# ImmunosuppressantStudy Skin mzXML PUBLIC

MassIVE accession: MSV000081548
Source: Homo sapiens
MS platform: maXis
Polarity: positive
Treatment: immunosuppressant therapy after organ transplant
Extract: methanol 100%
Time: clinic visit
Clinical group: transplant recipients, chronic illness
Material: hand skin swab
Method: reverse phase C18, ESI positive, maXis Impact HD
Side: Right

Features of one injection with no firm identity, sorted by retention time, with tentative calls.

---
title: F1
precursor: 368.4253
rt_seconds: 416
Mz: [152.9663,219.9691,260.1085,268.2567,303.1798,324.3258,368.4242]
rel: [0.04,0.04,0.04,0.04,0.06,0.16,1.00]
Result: Best ion formula, uncertain: C25H54N+.

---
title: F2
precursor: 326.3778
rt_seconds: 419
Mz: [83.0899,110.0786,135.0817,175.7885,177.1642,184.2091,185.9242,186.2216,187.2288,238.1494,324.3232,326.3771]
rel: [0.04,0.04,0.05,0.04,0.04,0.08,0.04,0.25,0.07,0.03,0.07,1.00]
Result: Tentatively Didecyl-dimethylammonium, CCCCCCCCCC[N+](C)(C)CCCCCCCCCC or a related isomer (C22H48N, [M]+).

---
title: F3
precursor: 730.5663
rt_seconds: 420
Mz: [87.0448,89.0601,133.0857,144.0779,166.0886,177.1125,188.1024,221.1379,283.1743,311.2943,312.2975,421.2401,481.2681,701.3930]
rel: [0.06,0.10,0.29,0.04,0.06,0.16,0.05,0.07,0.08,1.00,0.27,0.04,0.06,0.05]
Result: Best ion formula, uncertain: C37H80NO12+.
Assigned peaks: 311.2943 = C20H39O2+ | 283.1743 = C12H27O7+ | 221.1379 = C10H21O5+ | 177.1125 = C8H17O4+ | 133.0857 = C6H13O3+ | 89.0601 = C4H9O2+ | 87.0448 = C4H7O2+
Structure candidates for C37H76O12 [M+NH4]+, most likely first: CCCCCCCCCCCCCCCOCCOCCOCCOCCOCCOCCOCCOCCOCCOCCOCCO, p=29% | none of these, p=71%

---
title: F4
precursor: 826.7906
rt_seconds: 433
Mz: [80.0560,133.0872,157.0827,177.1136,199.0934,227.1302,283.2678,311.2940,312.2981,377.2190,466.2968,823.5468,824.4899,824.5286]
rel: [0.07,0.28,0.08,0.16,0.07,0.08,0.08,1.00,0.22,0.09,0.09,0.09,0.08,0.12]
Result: No confident formula. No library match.

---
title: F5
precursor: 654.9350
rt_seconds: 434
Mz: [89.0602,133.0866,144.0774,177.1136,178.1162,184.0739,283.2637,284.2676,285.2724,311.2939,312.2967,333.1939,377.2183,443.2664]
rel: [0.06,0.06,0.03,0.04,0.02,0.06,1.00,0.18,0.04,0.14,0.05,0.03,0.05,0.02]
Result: Low-mass fragments fit 133.0866 C6H13O3+, 89.0602 C4H9O2+. No confident formula. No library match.

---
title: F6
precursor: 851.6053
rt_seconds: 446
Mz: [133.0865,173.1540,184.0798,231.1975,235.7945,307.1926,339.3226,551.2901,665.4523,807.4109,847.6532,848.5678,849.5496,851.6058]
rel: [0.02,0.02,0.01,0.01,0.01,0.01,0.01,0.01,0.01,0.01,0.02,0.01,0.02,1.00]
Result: The ion is C43H88NaO14+. Another ion of the same compound would help confirm this.

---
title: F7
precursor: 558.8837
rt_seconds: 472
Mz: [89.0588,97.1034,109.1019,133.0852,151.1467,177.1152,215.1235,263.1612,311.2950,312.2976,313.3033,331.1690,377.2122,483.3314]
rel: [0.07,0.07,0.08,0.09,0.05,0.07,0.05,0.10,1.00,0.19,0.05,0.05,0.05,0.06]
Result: Low-mass fragments fit 109.1019 C8H13+, 89.0588 C4H9O2+. No confident formula. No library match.

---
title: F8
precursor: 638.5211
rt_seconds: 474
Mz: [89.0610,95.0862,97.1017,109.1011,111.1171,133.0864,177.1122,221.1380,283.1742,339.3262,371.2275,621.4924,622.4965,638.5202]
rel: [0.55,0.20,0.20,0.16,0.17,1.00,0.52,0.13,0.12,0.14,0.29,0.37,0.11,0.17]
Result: Tentatively CCCCCCCCC=CCCCCCCCCOCCOCCOCCOCCOCCOCCOCCOCCO or a related isomer (C34H68O9, [M+NH4]+).
Assigned peaks: 638.5202 = C34H72NO9+ precursor | 621.4924 = C34H69O9+ (loss of NH3) | 371.2275 = C16H35O9+ | 339.3262 = C22H43O2+ | 283.1742 = C12H27O7+ | 111.1171 = C8H15+ | 109.1011 = C8H13+ | 97.1017 = C7H13+ | 95.0862 = C7H11+
Structure candidates for C34H68O9 [M+NH4]+, most likely first: CCCCCCCCC=CCCCCCCCCOCCOCCOCCOCCOCCOCCOCCOCCO, p=55% | CCCCCCCCC=CCCCCCCCCC(O)COCCOCCOCCOCCOCCOCCOCCO, p=14% | none of these, p=31%

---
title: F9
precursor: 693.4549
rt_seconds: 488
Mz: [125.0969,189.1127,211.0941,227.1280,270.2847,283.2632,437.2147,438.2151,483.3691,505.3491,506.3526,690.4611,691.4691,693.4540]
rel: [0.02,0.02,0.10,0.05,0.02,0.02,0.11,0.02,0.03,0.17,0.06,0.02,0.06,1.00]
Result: Best ion formula, uncertain: C37H66NaO10+.
Assigned peaks: 693.4540 = C37H66NaO10+ precursor | 505.3491 = C28H50NaO6+ | 483.3691 = C28H51O6+ | 437.2147 = C21H34NaO8+ | 283.2632 = C18H35O2+ | 227.1280 = C12H19O4+ | 211.0941 = C9H16NaO4+ | 189.1127 = C9H17O4+ | 125.0969 = C8H13O+

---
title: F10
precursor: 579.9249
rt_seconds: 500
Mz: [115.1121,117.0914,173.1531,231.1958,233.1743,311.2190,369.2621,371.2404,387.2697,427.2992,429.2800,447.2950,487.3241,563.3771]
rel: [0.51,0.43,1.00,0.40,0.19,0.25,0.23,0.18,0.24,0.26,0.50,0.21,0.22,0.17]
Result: Low-mass fragments fit 117.0914 C6H13O2+, 115.1121 C7H15O+. No confident formula. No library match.

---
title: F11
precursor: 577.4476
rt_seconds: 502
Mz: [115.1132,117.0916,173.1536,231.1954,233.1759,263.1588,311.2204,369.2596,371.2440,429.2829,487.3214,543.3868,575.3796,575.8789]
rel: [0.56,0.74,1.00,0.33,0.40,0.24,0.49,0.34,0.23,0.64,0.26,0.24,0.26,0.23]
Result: Best ion formula, uncertain: C35H61O6+. This scan alone may not settle the call.

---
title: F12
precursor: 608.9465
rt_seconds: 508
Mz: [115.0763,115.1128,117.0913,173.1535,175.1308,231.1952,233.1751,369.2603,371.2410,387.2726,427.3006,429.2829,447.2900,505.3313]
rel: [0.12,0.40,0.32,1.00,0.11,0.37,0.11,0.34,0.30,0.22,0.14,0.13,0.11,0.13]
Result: Low-mass fragments fit 117.0913 C6H13O2+, 115.1128 C7H15O+, 115.0763 C6H11O2+. No confident formula. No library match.

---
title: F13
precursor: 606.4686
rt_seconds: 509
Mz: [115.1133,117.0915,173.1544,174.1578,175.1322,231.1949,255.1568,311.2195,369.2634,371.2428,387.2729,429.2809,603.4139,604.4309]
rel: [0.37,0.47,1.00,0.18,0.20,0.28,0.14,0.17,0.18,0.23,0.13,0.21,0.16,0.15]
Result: Low-mass fragments fit 173.1544 C10H21O2+, 117.0915 C6H13O2+. No confident formula. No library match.

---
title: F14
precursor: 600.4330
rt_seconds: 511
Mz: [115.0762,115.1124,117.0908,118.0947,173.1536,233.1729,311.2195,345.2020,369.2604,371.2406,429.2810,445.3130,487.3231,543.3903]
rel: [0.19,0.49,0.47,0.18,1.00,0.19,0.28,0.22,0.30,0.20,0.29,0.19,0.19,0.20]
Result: Low-mass fragments fit 115.1124 C7H15O+, 115.0762 C6H11O2+. No confident formula. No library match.

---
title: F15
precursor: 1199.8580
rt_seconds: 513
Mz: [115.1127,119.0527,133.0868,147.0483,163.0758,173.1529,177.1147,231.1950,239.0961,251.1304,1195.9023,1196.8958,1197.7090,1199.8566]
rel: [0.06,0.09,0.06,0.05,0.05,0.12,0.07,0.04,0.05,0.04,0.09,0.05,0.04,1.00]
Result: Low-mass fragments fit 133.0868 C6H13O3+, 115.1127 C7H15O+. Often a marker: 133.0868 (polyethylene glycol unit); isomers are possible. No confident formula. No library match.

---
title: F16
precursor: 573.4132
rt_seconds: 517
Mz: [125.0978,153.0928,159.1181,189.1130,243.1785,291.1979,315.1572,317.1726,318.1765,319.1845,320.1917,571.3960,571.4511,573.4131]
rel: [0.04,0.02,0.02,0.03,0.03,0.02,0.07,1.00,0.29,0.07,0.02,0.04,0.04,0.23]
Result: Best ion formula, uncertain: C33H58NaO6+. Another ion of the same compound would help confirm this.
Assigned peaks: 573.4131 = C33H58NaO6+ precursor | 317.1726 = C17H26NaO4+

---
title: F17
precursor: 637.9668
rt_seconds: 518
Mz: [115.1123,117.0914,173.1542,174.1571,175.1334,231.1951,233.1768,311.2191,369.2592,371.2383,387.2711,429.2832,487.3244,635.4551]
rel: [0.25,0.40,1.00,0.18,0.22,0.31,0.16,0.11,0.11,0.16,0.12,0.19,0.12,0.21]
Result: Low-mass fragments fit 173.1542 C10H21O2+, 117.0914 C6H13O2+, 115.1123 C7H15O+. No confident formula. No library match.

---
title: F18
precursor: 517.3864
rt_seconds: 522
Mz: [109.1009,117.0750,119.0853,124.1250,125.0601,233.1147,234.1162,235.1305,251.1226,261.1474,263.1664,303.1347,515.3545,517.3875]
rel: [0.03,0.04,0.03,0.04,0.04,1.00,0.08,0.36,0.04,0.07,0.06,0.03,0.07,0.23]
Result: Ion C30H54NaO5+, likely [M+Na]+ of C30H54O5; structure open.
Assigned peaks: 517.3875 = C30H54NaO5+ precursor | 235.1305 = C12H20NaO3+ | 233.1147 = C12H18NaO3+ | 125.0601 = C7H9O2+

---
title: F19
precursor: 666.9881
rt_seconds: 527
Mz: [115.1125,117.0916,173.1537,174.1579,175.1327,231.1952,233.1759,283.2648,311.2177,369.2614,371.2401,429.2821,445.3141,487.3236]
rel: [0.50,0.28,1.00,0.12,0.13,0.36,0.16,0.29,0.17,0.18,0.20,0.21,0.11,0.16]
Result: Low-mass fragments fit 117.0916 C6H13O2+, 115.1125 C7H15O+. No confident formula. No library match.

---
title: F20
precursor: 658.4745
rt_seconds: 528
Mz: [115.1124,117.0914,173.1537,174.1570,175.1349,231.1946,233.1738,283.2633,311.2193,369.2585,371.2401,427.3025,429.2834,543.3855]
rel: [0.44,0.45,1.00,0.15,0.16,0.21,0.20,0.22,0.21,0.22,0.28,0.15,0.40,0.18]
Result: Low-mass fragments fit 117.0914 C6H13O2+, 115.1124 C7H15O+. No confident formula. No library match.

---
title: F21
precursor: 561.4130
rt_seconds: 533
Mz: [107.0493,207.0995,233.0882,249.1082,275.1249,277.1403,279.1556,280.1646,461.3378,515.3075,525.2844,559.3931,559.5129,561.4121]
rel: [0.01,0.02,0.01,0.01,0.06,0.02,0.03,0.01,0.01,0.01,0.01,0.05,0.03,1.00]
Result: Best ion formula, uncertain: C32H58NaO6+. Another ion of the same compound would help confirm this.

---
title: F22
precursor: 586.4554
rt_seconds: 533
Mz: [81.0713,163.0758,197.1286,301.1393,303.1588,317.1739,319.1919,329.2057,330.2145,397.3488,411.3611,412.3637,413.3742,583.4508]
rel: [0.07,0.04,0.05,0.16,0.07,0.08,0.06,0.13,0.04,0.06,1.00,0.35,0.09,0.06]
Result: Best ion formula, uncertain: C37H61O5+. What was isolated is the M+1 isotope of that ion.

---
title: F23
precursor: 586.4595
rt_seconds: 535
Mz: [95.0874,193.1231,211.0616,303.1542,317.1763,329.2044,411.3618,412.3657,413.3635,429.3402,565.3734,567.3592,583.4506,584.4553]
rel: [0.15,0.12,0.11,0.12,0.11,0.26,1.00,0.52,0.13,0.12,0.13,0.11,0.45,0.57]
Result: Best ion formula, uncertain: C40H60NO2+. This scan alone may not settle the call.

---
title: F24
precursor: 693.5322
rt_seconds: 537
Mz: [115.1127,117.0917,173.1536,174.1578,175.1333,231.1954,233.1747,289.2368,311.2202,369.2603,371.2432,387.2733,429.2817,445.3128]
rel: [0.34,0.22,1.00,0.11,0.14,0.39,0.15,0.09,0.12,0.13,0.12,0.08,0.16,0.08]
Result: Low-mass fragments fit 117.0917 C6H13O2+, 115.1127 C7H15O+. No confident formula. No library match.

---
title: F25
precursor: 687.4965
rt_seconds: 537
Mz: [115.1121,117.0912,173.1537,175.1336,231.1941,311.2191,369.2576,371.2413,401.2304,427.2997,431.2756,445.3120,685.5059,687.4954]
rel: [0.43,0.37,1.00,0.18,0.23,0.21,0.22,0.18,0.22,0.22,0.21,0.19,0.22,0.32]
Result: Low-mass fragments fit 115.1121 C7H15O+. Candidate ion formulas, none certain: C37H71N2O7S+ (91% of fragment height). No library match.

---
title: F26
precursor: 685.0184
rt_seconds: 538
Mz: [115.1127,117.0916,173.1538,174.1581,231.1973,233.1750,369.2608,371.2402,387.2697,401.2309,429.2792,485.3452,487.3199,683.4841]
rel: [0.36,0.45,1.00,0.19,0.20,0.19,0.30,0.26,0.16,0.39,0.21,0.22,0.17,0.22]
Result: Low-mass fragments fit 117.0916 C6H13O2+, 115.1127 C7H15O+. No confident formula. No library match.

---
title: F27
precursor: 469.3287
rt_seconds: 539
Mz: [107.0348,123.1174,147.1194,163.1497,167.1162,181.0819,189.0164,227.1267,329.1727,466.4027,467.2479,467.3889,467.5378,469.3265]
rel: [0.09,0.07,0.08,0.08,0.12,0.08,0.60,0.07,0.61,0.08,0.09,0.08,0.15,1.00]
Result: Ion C28H46NaO4+, likely [M+Na]+ of C28H46O4; structure open. Class: Benzene and substituted derivatives.
Assigned peaks: 469.3265 = C28H46NaO4+ precursor | 329.1727 = C18H26NaO4+ | 189.0164 = C8H6NaO4+ | 123.1174 = C9H15+ | 107.0348 = C3H7O4+
Structure candidates for C28H46O4 [M+Na]+, most likely first: Didecyl phthalate, CCCCCCCCCCOC(=O)c1ccccc1C(=O)OCCCCCCCCCC, p=34% | bis(2-propylheptyl) benzene-1,2-dicarboxylate, CCCCCC(CCC)COC(=O)c1ccccc1C(=O)OCC(CCC)CCCCC, p=4% | none of these, p=62%

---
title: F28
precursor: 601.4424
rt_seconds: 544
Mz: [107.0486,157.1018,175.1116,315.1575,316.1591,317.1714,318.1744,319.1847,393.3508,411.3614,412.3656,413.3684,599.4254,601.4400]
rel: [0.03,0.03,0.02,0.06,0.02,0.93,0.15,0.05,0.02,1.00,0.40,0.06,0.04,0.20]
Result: Best ion formula, uncertain: C37H61O6+. This scan alone may not settle the call. Much of the strong signal is not assigned to this ion.

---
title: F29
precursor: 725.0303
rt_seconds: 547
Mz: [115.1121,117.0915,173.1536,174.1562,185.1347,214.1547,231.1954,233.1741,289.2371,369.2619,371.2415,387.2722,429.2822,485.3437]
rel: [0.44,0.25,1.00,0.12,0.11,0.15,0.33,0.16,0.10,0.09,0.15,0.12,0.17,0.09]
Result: Low-mass fragments fit 117.0915 C6H13O2+, 115.1121 C7H15O+. No confident formula. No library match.
